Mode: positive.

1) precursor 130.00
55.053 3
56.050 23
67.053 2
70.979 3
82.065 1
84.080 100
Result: Likely inorganic or metal-containing ion. A better scan would help confirm this. Elutes at 1.0 min.

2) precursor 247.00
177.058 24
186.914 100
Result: Likely inorganic or metal-containing ion. A better scan would help confirm this. Elutes at 1.0 min.

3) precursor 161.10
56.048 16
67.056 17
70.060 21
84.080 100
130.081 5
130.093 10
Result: Likely inorganic or metal-containing ion. A better scan would help confirm this. Elutes at 1.0 min.

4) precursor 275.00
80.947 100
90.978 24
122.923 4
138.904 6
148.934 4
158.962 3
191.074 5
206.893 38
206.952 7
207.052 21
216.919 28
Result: Likely inorganic or metal-containing ion. Elutes at 1.0 min.

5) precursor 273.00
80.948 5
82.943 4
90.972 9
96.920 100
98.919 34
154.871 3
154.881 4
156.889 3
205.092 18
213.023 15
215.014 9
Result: Likely inorganic or metal-containing ion. Elutes at 1.0 min.

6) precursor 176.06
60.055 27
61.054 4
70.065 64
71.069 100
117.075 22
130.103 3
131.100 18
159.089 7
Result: Likely inorganic or metal-containing ion. A better scan would help confirm this. Elutes at 1.0 min.

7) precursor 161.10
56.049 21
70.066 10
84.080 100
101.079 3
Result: Likely inorganic or metal-containing ion. A better scan would help confirm this. Elutes at 1.1 min.

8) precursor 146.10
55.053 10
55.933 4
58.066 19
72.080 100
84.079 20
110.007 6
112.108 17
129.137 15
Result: Likely inorganic or metal-containing ion. A better scan would help confirm this. Elutes at 1.0 min.

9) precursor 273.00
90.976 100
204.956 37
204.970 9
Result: Likely inorganic or metal-containing ion. A better scan would help confirm this. Elutes at 1.0 min.

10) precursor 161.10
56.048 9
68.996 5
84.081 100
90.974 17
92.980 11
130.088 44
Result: Likely inorganic or metal-containing ion. A better scan would help confirm this. Elutes at 1.0 min.

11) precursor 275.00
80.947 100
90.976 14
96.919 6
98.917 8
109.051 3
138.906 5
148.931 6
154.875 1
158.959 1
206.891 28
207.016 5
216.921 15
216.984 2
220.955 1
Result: Likely inorganic or metal-containing ion. Elutes at 1.0 min.

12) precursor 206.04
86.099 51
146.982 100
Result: Likely inorganic or metal-containing ion. A better scan would help confirm this. Elutes at 1.0 min.

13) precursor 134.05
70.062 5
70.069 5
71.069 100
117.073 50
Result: Likely inorganic or metal-containing ion. A better scan would help confirm this. Elutes at 1.0 min.

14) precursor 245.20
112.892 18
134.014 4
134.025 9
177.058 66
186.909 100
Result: Likely inorganic or metal-containing ion. A better scan would help confirm this. Elutes at 1.0 min.

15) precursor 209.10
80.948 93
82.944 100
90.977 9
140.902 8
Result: Likely inorganic or metal-containing ion. Elutes at 1.0 min.

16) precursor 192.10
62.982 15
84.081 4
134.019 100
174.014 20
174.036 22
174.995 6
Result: Likely inorganic or metal-containing ion. A better scan would help confirm this. Elutes at 1.1 min.

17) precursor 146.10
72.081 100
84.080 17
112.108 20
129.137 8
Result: Likely inorganic or metal-containing ion. A better scan would help confirm this. Elutes at 1.0 min.

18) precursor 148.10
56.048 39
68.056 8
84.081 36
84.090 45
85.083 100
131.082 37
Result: Likely inorganic or metal-containing ion. A better scan would help confirm this. Elutes at 1.0 min.

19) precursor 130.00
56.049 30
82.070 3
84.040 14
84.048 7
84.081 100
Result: Likely inorganic or metal-containing ion. A better scan would help confirm this. Elutes at 1.0 min.

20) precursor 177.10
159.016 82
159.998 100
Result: Likely inorganic or metal-containing ion. A better scan would help confirm this. Elutes at 1.0 min.

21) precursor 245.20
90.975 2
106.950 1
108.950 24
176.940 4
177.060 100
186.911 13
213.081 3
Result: Likely inorganic or metal-containing ion. A better scan would help confirm this. Elutes at 1.0 min.

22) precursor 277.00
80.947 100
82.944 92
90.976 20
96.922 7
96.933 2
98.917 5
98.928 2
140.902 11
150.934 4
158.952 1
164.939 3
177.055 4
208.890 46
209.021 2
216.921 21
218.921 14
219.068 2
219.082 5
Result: Likely inorganic or metal-containing ion. Elutes at 1.0 min.

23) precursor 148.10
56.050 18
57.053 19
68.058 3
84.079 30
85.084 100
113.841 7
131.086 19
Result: Likely inorganic or metal-containing ion. A better scan would help confirm this. Elutes at 1.0 min.

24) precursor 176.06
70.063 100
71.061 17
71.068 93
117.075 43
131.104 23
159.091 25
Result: Likely inorganic or metal-containing ion. A better scan would help confirm this. Elutes at 1.0 min.

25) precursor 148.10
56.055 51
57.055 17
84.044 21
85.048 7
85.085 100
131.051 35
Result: Likely inorganic or metal-containing ion. A better scan would help confirm this. Elutes at 1.1 min.

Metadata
Organism or sample type: Mus musculus
Instrument: ABI Sciex 5600 TripleTOF
This injection: genotype: wild type; material: serum; treatment: none (chow diet); chromatography: Reversed phase; ACQUITY UPLC BEH C18 (100 x 2.1mm,1.7um)
Project: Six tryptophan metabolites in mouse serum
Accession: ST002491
